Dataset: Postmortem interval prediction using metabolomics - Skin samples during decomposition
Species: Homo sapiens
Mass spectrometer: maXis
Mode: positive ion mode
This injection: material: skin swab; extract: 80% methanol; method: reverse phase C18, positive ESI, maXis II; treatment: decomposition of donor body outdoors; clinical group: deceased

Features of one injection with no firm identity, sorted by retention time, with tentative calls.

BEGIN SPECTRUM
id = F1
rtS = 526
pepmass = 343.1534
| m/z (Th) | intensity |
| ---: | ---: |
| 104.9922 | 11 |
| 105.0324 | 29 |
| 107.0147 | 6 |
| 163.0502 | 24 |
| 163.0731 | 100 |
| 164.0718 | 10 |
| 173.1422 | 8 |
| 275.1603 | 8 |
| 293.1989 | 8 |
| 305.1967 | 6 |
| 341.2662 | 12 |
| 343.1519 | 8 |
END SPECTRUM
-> Ion formula probably C20H23O5+. This scan alone may not settle the call. Some main peaks are unassigned, so the spectrum may be mixed.

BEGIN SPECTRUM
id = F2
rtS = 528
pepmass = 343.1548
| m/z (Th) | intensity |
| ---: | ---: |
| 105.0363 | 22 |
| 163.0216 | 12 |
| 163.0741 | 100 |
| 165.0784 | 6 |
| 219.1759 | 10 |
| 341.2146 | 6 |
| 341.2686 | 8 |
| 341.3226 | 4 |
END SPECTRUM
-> Likely Di(propylene glycol) dibenzoate, CC(COCC(C)OC(=O)c1ccccc1)OC(=O)c1ccccc1 (C20H22O5, [M+H]+). Estimated probability 0.78.
Assigned peaks: m/z 163.0741 C10H11O2+ (piece *CC(C)OC(=O)c1ccccc1)
Possible structures for C20H22O5 [M+H]+ (probability): Di(propylene glycol) dibenzoate, CC(COCC(C)OC(=O)c1ccccc1)OC(=O)c1ccccc1, p=0.78 | other, p=0.22

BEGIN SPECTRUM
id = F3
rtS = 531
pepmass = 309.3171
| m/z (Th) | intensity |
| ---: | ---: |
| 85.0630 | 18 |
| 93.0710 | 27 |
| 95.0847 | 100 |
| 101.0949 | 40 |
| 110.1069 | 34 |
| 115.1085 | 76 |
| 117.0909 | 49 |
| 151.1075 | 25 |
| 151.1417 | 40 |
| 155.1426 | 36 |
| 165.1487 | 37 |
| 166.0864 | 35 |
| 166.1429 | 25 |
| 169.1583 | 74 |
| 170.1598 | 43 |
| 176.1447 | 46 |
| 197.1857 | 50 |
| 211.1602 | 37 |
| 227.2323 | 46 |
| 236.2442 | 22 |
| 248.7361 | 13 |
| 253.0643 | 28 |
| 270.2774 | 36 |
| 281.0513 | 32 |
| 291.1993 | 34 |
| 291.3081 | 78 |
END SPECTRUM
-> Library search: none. Formula: undetermined. Mass differences fit H2O to 291.3081. Small ions: 93.0710 C7H9+.

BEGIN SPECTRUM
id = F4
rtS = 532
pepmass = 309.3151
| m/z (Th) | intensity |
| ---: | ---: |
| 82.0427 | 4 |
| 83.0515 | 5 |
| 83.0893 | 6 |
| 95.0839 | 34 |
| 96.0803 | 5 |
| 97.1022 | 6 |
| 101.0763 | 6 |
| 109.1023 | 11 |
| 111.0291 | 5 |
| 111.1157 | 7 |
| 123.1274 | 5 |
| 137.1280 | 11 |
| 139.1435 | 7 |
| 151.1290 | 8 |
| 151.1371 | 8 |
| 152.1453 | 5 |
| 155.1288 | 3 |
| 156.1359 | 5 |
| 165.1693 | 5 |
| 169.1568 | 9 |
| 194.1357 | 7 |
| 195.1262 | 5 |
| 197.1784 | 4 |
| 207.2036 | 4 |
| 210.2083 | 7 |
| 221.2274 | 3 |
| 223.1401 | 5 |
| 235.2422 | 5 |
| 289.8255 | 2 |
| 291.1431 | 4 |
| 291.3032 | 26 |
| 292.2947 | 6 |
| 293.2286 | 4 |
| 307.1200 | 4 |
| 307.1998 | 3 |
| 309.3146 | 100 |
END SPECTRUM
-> Ion formula probably C21H41O+. This scan alone may not settle the call.

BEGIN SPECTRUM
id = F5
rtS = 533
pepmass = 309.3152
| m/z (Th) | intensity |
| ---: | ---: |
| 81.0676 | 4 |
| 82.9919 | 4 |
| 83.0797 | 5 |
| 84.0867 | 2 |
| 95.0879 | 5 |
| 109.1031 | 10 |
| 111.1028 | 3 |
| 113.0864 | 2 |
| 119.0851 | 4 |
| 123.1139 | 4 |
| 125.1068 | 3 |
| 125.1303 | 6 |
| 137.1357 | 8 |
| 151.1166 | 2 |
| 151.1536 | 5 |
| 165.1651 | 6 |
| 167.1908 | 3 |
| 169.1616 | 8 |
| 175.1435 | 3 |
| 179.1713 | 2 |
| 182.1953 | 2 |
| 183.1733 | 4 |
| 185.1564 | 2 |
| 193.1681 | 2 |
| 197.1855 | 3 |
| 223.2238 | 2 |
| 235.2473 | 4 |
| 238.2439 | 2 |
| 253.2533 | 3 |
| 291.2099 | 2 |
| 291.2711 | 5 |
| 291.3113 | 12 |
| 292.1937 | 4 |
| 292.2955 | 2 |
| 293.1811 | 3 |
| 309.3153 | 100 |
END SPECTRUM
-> Ion formula probably C21H41O+. This scan alone may not settle the call.

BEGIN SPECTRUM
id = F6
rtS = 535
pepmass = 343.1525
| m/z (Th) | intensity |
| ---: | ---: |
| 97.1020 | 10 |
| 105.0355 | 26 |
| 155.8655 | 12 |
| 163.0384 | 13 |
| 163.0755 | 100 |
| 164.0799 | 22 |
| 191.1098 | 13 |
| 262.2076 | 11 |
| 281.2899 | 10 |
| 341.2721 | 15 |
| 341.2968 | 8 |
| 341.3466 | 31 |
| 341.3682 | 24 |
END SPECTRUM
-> Likely Di(propylene glycol) dibenzoate, CC(COCC(C)OC(=O)c1ccccc1)OC(=O)c1ccccc1 (C20H22O5, [M+H]+). Some main peaks are unassigned, so the spectrum may be mixed.

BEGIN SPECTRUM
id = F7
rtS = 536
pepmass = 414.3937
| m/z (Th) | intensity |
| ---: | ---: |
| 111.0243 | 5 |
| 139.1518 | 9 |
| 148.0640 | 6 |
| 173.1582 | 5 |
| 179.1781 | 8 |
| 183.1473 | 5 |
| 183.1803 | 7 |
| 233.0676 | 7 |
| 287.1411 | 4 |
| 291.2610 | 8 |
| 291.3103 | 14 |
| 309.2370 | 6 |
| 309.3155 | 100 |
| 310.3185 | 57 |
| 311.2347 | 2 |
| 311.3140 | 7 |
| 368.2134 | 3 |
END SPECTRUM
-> Ion C25H52NO3+, likely [M+NH4]+ of C25H48O3; structure open. This scan alone may not settle the call. Estimated probability 0.74.
Assigned peaks: m/z 179.1781 C13H23+ | m/z 309.3155 C21H41O+

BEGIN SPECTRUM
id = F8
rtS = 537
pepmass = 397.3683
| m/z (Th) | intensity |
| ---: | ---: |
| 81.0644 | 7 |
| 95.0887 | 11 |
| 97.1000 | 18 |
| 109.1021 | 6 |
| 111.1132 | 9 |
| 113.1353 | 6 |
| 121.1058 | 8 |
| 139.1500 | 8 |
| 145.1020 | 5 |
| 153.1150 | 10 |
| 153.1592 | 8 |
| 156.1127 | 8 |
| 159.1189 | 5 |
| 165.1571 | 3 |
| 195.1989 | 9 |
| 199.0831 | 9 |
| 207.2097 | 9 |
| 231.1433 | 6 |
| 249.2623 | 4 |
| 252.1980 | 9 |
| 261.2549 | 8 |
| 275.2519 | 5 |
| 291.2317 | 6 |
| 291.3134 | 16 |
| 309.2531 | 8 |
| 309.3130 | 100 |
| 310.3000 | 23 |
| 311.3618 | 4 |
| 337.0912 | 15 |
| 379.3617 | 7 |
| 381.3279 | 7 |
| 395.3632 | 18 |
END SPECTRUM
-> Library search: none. Candidate ion formulas, none certain: C25H49O3+ (28% of fragment height). Small ions: 139.1500 C10H19+, 109.1021 C8H13+, 97.1000 C7H13+.

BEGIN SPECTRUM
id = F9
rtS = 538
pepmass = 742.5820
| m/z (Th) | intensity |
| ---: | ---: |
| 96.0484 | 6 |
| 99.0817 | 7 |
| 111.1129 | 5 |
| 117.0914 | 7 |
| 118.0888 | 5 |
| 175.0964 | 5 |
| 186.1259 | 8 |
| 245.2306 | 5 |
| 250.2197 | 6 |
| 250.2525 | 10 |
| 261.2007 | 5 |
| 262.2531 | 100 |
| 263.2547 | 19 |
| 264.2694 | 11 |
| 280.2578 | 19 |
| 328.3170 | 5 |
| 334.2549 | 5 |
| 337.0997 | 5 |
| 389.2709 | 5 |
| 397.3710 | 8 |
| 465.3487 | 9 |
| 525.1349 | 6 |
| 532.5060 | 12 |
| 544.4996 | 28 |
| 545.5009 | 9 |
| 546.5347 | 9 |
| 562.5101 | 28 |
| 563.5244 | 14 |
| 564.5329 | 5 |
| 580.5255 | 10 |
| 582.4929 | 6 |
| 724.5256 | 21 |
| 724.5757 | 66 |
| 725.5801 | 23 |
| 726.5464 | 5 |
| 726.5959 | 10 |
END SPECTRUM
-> Ion C42H80NO9+, likely [M+H]+ of C42H79NO9; structure open. Class: Sphingolipids. Estimated probability 0.98.
Assigned peaks: m/z 99.0817 C6H11O+ | m/z 117.0914 C6H13O2+ | m/z 175.0964 C8H15O4+ | m/z 250.2525 C17H32N+ | m/z 262.2531 C18H32N+ | m/z 264.2694 C18H34N+ | m/z 334.2549 C24H32N+ | m/z 389.2709 C24H37O4+ | m/z 532.5060 C35H66NO2+ | m/z 563.5244 C40H67O+ | m/z 564.5329 C36H70NO3+ | m/z 580.5255 C36H70NO4+ | m/z 724.5757 C42H78NO8+ (loss of H2O) | m/z 726.5464 C41H76NO9+ (loss of CH4)

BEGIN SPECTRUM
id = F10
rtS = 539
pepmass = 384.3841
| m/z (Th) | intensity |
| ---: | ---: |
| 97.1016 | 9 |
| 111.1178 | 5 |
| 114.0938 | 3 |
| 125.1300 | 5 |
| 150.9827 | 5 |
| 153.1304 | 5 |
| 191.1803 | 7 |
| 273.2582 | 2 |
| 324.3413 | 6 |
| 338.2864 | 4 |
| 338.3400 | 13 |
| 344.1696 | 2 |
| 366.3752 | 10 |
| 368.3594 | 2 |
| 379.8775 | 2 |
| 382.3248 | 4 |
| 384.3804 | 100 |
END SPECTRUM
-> Ion formula probably C24H50NO2+. Estimated probability 0.81.
Assigned peaks: m/z 97.1016 C7H13+ | m/z 111.1178 C8H15+ | m/z 191.1803 C14H23+ | m/z 338.3400 C22H44NO+ (loss of C2H6O) | m/z 366.3752 C24H48NO+ (loss of H2O) | m/z 384.3804 C24H50NO2+ precursor
Possible structures (probability): decyl tetradec-9-enoate, CCCCC=CCCCCCCCC(=O)OCCCCCCCCCC as [M+NH4]+, p=0.12 | NAE 22:0, CCCCCCCCCCCCCCCCCCCCCC(=O)NCCO as [M+H]+, p=0.05 | other, p=0.83

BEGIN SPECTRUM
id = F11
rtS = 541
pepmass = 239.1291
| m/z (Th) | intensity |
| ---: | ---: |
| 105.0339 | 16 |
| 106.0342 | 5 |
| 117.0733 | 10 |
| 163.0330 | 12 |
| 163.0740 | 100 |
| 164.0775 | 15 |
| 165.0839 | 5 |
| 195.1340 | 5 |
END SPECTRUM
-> Ion C13H19O4+, likely [M+H]+ of C13H18O4; structure open. This scan alone may not settle the call. Estimated probability 0.77.
Assigned peaks: m/z 105.0339 C7H5O+ | m/z 163.0740 C10H11O2+ (loss of C3H8O2)
Possible structures for C13H18O4 [M+H]+ (probability): 1-(2-hydroxypropoxy)propan-2-yl benzoate, CC(O)COCC(C)OC(=O)c1ccccc1, p=0.14 | 1-(1-hydroxypropan-2-yloxy)propan-2-yl benzoate, CC(CO)OCC(C)OC(=O)c1ccccc1, p=0.07 | 2-(2-hydroxypropoxy)propyl benzoate, CC(O)COC(C)COC(=O)c1ccccc1, p=0.06 | 3-(3-hydroxypropoxy)propyl benzoate, O=C(OCCCOCCCO)c1ccccc1, p=0.04 | 2-(1-hydroxypropan-2-yloxy)propyl benzoate, CC(CO)OC(C)COC(=O)c1ccccc1, p=0.03 | other, p=0.66

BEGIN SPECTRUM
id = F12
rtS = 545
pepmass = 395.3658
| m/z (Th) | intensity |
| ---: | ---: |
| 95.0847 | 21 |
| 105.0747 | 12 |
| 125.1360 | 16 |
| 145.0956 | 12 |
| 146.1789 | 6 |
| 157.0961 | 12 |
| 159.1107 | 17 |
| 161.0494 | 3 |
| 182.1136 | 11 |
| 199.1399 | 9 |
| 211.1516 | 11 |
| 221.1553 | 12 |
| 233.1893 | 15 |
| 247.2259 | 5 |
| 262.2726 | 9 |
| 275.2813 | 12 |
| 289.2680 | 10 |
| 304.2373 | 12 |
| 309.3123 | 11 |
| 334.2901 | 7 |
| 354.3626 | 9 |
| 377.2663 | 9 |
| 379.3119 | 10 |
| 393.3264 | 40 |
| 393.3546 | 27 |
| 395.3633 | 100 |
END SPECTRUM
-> Ion formula probably C29H47+. This scan alone may not settle the call. Some main peaks are unassigned, so the spectrum may be mixed.

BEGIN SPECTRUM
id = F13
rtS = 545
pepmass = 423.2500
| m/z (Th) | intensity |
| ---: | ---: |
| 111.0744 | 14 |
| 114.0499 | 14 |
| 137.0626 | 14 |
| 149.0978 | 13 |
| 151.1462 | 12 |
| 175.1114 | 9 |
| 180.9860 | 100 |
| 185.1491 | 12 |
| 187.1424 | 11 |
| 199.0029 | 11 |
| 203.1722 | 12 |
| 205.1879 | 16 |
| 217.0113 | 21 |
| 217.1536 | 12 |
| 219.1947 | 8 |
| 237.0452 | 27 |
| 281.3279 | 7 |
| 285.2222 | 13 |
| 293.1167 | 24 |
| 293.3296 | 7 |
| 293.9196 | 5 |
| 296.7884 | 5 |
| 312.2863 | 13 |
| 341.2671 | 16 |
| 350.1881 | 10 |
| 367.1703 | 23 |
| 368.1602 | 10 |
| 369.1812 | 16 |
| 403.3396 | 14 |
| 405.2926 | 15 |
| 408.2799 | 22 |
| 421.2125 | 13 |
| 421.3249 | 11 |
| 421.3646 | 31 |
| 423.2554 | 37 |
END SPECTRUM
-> Ion formula probably C20H40O7P+. This scan alone may not settle the call. Some main peaks are unassigned, so the spectrum may be mixed.

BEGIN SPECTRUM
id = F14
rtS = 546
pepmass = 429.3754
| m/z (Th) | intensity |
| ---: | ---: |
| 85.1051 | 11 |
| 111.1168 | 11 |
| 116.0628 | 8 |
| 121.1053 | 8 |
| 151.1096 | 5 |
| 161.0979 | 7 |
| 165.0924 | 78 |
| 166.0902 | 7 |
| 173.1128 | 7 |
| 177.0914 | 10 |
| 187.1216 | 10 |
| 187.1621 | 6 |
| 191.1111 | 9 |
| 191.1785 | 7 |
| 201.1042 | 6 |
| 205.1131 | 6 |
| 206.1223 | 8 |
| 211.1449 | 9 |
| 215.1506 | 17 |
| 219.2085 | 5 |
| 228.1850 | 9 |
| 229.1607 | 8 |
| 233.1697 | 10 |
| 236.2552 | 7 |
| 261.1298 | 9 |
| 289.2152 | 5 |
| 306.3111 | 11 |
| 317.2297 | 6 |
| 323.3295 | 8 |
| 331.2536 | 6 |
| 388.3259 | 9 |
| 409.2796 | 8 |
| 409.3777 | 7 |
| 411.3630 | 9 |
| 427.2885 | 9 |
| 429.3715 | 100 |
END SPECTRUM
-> Ion formula probably C29H49O2+. This scan alone may not settle the call. Estimated probability 0.79.
Assigned peaks: m/z 111.1168 C8H15+ | m/z 161.0979 C11H13O+ | m/z 165.0924 C10H13O2+ | m/z 177.0914 C11H13O2+ | m/z 191.1785 C14H23+ | m/z 219.2085 C16H27+ | m/z 229.1607 C16H21O+ | m/z 289.2152 C19H29O2+ | m/z 323.3295 C22H43O+ | m/z 411.3630 C29H47O+ (loss of H2O) | m/z 429.3715 C29H49O2+ precursor

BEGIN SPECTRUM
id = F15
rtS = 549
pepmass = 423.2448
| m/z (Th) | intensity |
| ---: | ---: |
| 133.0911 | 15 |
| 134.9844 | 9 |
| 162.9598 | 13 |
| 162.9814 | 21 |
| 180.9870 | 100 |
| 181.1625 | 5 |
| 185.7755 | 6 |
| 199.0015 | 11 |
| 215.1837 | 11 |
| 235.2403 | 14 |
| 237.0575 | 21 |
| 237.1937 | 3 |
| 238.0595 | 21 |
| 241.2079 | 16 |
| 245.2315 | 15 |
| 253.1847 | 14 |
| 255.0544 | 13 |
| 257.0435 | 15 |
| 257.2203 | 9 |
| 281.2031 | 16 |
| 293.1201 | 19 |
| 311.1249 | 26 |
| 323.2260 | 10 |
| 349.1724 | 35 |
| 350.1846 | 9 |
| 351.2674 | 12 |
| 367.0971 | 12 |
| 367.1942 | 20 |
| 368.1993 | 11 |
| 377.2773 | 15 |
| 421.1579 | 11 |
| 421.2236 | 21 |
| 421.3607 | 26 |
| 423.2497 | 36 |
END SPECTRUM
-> Ion formula probably C20H40O7P+. This scan alone may not settle the call. Some main peaks are unassigned, so the spectrum may be mixed.

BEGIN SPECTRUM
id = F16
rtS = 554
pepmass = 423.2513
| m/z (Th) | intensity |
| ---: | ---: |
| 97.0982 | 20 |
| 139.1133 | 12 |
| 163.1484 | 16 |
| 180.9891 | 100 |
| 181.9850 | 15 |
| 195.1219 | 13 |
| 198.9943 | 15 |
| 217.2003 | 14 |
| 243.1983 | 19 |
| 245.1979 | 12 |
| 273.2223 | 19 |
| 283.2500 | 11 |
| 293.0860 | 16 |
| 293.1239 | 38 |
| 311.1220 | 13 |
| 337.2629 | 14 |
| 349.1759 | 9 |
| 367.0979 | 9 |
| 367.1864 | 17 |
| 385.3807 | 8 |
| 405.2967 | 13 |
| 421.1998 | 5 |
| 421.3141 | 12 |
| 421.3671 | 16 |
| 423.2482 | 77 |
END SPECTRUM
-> Ion formula probably C20H40O7P+. This scan alone may not settle the call.
